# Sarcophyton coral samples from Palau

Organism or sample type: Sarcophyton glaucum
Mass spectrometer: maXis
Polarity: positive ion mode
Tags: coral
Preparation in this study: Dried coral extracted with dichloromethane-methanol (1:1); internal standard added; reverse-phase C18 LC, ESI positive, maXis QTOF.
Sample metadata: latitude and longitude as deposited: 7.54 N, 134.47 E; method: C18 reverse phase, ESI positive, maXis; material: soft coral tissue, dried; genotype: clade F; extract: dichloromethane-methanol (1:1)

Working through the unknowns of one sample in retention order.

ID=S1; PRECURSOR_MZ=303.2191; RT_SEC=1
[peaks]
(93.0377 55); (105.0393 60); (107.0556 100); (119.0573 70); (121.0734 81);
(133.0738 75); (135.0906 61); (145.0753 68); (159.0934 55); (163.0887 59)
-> Not annotated.

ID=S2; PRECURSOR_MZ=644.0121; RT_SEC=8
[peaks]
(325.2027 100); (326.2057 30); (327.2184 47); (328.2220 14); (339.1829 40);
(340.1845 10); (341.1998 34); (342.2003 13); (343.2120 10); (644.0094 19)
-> Likely inorganic or metal-containing ion. This scan alone may not settle the call. (p = 0.78)

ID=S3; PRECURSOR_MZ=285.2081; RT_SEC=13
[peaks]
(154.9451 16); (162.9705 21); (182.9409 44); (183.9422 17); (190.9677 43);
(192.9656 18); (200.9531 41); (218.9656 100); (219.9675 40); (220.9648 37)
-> Likely inorganic or metal-containing ion. (p = 0.80)

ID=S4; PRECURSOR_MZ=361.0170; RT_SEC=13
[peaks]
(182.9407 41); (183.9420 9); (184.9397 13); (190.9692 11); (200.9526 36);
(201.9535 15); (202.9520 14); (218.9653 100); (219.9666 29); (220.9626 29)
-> Likely inorganic or metal-containing ion. (p = 0.80)

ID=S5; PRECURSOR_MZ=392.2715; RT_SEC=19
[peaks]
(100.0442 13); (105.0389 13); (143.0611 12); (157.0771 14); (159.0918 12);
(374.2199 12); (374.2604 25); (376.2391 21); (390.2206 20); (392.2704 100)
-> Precursor loses H2O to 374.2604.

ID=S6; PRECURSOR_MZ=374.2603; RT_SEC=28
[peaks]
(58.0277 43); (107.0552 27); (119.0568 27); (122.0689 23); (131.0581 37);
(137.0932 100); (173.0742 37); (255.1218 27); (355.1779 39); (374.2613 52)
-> No confident match or formula.

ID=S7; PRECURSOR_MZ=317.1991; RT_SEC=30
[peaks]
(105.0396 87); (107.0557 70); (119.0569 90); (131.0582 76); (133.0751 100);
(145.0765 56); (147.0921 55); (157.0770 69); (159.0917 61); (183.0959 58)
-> By mass alone: 147.0921 C9H11N2+, 145.0765 C9H9N2+.

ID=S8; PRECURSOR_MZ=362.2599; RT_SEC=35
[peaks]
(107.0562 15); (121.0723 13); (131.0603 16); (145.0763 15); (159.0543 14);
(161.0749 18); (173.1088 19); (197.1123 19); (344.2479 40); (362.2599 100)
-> Precursor loses H2O to 344.2479. By mass alone: 145.0763 C9H9N2+, 131.0603 C8H7N2+.

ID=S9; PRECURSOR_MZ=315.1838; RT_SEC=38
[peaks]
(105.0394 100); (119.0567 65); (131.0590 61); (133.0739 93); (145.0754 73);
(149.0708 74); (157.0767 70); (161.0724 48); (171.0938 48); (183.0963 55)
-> By mass alone: 145.0754 C9H9N2+.

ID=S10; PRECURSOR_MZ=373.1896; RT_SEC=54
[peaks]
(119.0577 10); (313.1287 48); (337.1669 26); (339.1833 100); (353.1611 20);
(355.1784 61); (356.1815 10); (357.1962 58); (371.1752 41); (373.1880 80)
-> Precursor loses H2O to 355.1784, 2 H2O to 337.1669.

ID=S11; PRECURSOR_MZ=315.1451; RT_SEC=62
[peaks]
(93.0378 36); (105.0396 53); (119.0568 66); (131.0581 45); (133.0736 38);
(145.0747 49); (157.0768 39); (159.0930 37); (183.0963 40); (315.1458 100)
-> Not annotated.

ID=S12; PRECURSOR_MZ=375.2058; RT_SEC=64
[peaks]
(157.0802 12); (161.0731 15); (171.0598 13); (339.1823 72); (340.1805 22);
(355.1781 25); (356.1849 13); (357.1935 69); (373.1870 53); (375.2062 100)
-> Precursor loses H2O to 357.1935.

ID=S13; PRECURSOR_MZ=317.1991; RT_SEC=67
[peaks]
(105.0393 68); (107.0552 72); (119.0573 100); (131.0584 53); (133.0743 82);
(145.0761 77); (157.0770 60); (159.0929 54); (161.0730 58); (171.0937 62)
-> By mass alone: 145.0761 C9H9N2+.

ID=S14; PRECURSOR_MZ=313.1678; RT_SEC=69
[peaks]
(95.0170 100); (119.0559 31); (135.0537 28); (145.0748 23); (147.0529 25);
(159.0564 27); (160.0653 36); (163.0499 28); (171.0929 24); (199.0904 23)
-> Unassigned.

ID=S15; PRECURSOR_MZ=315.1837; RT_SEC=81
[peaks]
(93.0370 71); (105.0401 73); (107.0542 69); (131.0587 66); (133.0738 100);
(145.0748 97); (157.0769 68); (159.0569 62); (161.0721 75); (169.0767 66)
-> By mass alone: 169.0767 C11H9N2+.
